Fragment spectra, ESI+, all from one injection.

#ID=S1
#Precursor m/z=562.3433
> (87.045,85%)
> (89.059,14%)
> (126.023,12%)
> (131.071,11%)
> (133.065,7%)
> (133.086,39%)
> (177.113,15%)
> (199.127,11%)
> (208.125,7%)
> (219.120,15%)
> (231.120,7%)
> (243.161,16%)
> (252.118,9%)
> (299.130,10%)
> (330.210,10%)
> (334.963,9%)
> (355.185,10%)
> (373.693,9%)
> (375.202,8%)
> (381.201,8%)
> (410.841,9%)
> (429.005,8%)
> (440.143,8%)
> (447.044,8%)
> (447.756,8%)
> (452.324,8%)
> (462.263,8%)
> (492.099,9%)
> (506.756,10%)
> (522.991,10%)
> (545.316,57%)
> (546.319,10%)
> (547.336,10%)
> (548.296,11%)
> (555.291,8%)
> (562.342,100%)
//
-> Best ion formula, uncertain: C24H52NO13+. Retention 3.3 min.

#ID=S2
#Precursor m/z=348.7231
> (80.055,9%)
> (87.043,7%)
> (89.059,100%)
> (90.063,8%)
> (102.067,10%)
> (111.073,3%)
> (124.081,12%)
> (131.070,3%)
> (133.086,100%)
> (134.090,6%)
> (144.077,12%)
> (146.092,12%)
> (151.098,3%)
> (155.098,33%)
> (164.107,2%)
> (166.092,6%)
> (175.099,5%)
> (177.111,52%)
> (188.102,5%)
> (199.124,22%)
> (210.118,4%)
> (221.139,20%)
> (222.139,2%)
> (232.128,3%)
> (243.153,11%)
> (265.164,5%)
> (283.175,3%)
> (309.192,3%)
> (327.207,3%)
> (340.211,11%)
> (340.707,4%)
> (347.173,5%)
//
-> Small ions: 133.086 C6H13O3+, 89.059 C4H9O2+. Retention 3.2 min.

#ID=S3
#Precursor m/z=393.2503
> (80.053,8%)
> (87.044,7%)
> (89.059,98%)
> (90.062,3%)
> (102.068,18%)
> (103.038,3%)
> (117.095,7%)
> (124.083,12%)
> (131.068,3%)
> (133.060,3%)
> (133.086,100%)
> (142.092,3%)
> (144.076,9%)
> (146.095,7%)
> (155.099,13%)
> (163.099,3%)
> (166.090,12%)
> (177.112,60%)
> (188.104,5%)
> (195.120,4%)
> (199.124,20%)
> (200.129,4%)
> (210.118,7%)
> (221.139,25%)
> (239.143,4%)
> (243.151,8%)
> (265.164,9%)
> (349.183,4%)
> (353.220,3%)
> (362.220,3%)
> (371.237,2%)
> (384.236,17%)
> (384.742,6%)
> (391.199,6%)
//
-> Small ions: 146.095 C10H12N+, 144.076 C5H10N3O2+, 133.086 C6H13O3+, 89.059 C4H9O2+, 87.044 C4H7O2+. Retention 3.3 min.

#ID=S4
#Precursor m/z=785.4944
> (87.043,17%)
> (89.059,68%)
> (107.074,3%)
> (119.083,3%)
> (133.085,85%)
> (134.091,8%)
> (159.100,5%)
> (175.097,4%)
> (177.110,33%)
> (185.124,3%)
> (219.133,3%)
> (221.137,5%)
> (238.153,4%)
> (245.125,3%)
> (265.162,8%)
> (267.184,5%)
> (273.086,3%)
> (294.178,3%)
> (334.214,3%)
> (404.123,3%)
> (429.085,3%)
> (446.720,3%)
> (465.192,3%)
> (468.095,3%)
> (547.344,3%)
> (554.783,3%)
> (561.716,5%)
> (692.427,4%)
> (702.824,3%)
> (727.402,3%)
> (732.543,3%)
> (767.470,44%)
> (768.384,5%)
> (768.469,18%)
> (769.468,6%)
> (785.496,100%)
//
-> [M+NH4]+ of C34H70O18; best candidate, uncertain: HO-PEG17-OH, OCCOCCOCCOCCOCCOCCOCCOCCOCCOCCOCCOCCOCCOCCOCCOCCOCCO. What was isolated is the M+1 isotope of that ion. Estimated probability 0.68. Retention 3.3 min.

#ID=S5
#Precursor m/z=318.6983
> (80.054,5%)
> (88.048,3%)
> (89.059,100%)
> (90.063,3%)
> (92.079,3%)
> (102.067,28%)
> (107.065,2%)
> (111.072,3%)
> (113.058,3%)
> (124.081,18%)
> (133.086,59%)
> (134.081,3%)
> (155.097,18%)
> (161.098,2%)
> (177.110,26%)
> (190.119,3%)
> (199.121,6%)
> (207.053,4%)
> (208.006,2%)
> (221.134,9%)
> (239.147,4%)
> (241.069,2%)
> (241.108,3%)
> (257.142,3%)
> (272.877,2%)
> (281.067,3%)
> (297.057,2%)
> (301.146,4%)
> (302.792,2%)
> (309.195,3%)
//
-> Small ions: 89.059 C4H9O2+. Retention 3.2 min.

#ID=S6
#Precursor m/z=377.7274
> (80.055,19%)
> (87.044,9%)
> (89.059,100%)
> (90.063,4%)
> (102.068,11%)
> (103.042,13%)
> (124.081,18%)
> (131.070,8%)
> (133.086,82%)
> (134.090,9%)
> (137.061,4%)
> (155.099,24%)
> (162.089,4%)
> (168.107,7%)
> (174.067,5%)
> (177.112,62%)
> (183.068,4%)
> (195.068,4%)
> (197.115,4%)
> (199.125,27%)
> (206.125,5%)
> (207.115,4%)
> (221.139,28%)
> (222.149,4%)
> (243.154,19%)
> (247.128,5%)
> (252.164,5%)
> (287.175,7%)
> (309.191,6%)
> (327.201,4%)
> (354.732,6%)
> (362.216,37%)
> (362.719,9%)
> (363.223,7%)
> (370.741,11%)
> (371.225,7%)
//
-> Small ions: 133.086 C6H13O3+, 131.070 C6H11O3+, 89.059 C4H9O2+, 87.044 C4H7O2+. Retention 3.3 min.

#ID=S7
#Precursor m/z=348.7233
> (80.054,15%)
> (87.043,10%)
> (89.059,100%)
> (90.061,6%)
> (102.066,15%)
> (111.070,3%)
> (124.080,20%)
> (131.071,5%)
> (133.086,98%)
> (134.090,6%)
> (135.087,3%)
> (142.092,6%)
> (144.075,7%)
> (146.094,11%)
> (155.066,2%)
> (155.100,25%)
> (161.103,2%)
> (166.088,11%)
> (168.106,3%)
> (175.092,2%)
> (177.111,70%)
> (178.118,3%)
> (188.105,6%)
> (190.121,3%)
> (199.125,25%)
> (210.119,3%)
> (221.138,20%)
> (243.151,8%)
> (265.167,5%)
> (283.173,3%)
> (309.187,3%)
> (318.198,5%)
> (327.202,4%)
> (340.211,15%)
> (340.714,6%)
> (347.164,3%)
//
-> Small ions: 144.075 C5H10N3O2+, 133.086 C6H13O3+, 89.059 C4H9O2+, 87.043 C4H7O2+. Retention 3.2 min.

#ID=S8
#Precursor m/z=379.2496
> (80.055,8%)
> (87.043,6%) [C4H7O2+]
> (89.059,100%)
> (90.062,9%)
> (102.066,8%)
> (124.080,11%)
> (133.085,40%)
> (134.094,5%)
> (144.078,13%)
> (151.095,3%)
> (155.097,14%)
> (155.988,4%)
> (166.090,11%)
> (177.110,40%)
> (178.116,5%)
> (188.104,8%)
> (199.124,29%)
> (200.127,6%)
> (210.115,14%)
> (221.139,20%)
> (232.132,8%)
> (243.154,7%)
> (254.138,5%)
> (265.166,13%)
> (309.198,7%)
> (318.198,6%)
> (318.690,5%)
> (340.208,5%)
> (351.210,4%)
> (359.183,3%)
> (362.222,48%)
> (362.728,13%)
> (363.225,5%)
> (370.740,14%)
> (371.232,9%)
> (373.214,5%)
//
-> Best ion formula, uncertain: C22H35O5+. A better scan would help confirm this. Estimated probability 0.70. Retention 3.2 min.

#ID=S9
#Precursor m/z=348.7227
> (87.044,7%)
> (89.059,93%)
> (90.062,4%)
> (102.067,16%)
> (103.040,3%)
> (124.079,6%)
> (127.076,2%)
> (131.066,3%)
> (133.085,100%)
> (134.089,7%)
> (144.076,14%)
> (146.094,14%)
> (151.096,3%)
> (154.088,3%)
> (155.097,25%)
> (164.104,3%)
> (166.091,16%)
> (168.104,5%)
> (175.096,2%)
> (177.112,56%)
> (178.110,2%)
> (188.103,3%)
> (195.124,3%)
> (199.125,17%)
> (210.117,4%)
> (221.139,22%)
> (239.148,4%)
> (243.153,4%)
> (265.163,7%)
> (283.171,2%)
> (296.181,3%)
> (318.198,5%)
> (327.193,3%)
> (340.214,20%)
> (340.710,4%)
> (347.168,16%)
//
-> Small ions: 89.059 C4H9O2+, 87.044 C4H7O2+. Retention 3.2 min.

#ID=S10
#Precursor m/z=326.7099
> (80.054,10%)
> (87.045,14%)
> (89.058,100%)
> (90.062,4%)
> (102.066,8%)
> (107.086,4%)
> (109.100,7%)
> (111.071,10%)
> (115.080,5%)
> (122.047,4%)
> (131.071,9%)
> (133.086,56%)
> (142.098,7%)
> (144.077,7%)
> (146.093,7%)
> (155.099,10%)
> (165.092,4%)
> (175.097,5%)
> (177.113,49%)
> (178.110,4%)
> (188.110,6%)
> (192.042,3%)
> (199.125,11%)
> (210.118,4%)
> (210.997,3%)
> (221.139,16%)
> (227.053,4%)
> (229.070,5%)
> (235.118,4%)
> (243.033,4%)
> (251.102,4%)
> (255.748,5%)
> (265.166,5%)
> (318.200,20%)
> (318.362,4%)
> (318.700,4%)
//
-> Small ions: 109.100 C8H13+, 89.058 C4H9O2+. Retention 3.2 min.

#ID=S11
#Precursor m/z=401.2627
> (80.055,8%)
> (87.043,6%) [C4H7O2+]
> (89.060,98%) [C4H9O2+]
> (102.068,4%)
> (124.079,12%)
> (133.085,100%) [C6H13O3+]
> (134.088,4%)
> (144.076,13%)
> (146.095,5%)
> (155.098,20%)
> (166.089,21%)
> (177.111,53%)
> (178.115,4%)
> (188.101,19%)
> (199.126,26%)
> (207.052,7%)
> (210.117,8%)
> (221.137,35%) [C10H21O5+]
> (232.127,5%)
> (233.076,5%) [C8H13N2O6+]
> (239.151,4%)
> (243.154,14%)
> (254.144,8%)
> (265.166,14%) [C15H23NO3+•]
> (266.169,4%)
> (309.195,4%)
> (340.206,7%)
> (362.224,11%)
> (362.736,4%)
> (384.235,81%) [C20H34NO6+ loss of NH3]
> (384.736,18%)
> (385.738,4%)
> (392.750,18%)
> (393.255,9%)
> (395.224,22%)
> (395.731,6%)
//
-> Best ion formula, uncertain: C20H37N2O6+. A better scan would help confirm this. Estimated probability 0.73. Retention 3.3 min.

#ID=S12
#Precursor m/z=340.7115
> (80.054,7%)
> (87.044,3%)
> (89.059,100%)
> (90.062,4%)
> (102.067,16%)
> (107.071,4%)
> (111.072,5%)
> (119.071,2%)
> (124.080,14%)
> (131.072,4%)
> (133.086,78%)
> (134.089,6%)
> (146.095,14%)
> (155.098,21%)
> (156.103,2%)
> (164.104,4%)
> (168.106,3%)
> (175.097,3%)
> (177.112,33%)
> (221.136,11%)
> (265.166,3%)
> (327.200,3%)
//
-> Small ions: 133.086 C6H13O3+, 89.059 C4H9O2+. Retention 3.2 min.

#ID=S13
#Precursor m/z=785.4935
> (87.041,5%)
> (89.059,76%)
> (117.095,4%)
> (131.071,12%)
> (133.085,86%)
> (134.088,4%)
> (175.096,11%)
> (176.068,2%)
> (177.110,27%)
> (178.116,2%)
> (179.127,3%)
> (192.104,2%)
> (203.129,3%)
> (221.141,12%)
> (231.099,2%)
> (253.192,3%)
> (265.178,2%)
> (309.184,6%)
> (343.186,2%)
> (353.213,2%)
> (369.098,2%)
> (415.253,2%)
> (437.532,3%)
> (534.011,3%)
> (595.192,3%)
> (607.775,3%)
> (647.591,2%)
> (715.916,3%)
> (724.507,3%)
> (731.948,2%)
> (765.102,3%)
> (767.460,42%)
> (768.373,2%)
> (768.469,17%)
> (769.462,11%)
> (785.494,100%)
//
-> [M+NH4]+ of C34H70O18, probably HO-PEG17-OH, OCCOCCOCCOCCOCCOCCOCCOCCOCCOCCOCCOCCOCCOCCOCCOCCOCCO. What was isolated is the M+1 isotope of that ion. Estimated probability 0.74. Retention 3.3 min.

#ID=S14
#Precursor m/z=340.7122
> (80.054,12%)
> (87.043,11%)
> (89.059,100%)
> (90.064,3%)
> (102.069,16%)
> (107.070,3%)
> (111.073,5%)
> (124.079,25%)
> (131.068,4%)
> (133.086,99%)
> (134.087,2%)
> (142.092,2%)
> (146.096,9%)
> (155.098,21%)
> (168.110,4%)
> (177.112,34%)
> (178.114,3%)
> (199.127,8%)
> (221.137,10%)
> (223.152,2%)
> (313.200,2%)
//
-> Small ions: 133.086 C6H13O3+, 89.059 C4H9O2+, 87.043 C4H7O2+. Retention 3.2 min.

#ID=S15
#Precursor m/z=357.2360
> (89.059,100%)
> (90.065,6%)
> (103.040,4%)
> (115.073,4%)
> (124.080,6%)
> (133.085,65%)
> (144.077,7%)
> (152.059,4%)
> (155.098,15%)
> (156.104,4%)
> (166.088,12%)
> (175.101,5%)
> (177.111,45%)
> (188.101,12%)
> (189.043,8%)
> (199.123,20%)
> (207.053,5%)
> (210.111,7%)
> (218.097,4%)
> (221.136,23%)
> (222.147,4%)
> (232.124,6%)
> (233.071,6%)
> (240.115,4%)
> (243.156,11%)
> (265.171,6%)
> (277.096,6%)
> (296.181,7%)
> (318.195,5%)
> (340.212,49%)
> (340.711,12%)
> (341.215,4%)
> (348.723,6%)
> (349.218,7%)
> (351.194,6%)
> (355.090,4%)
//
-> Ranked ion formulas (unconfirmed): C18H33N2O5+ 0.64. If right, neutral C18H32N2O5, [M+H]+. If C18H33N2O5+: fragment formulas: 340.212 C18H30NO5+, 210.111 C11H16NO3+. Retention 3.2 min.

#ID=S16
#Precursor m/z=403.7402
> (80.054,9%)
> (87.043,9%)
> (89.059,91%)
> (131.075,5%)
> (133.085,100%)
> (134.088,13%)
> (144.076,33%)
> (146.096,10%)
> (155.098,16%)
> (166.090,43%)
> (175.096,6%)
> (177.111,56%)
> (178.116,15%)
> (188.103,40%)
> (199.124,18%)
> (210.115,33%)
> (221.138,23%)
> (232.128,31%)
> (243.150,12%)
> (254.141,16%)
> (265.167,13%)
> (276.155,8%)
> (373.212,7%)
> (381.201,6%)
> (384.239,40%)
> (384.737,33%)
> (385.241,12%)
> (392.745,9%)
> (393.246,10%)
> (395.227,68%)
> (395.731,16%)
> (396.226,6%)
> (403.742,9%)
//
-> Small ions: 146.096 C10H12N+, 89.059 C4H9O2+, 87.043 C4H7O2+. Retention 3.3 min.

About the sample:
Sample origin: Homo sapiens
MS platform: maXis
Study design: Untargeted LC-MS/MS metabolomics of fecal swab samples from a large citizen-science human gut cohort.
Clinical group: unhealthy (not otherwise specified)
Material: feces
Extract: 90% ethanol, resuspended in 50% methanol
Dataset: AmericanGut3K dataset
Tags: Fecal
Accession: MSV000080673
